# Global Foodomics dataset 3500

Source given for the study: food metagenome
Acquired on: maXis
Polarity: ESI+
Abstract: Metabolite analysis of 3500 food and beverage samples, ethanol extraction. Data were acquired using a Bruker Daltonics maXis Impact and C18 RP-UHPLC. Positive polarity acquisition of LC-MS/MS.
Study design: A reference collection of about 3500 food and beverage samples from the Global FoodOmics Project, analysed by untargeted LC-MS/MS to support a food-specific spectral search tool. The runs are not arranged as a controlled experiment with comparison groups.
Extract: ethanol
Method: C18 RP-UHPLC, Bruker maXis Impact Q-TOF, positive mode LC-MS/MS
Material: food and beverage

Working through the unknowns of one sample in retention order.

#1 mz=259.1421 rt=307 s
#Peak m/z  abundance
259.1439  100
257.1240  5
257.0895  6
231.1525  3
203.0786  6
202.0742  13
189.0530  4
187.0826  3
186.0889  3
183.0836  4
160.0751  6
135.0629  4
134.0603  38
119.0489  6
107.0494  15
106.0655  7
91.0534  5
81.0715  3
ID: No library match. No confident formula. Losses from the precursor: C4H8 to 203.0786. By mass alone: 107.0494 C7H7O+, 106.0655 C7H8N+, 91.0534 C7H7+.

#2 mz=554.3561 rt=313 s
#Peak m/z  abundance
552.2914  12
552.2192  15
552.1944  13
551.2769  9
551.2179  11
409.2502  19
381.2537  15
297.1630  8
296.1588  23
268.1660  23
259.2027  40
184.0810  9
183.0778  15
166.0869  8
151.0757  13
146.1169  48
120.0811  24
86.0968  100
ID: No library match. No confident formula. By mass alone: 166.0869 C9H12NO2+, 120.0811 C8H10N+, 86.0968 C5H12N+.

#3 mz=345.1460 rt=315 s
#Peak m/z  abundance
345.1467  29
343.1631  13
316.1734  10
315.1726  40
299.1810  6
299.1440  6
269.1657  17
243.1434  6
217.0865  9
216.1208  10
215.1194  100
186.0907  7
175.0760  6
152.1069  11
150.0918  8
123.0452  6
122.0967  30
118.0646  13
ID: Ion formula probably C18H21N2O5+. The call may need more than this one scan.
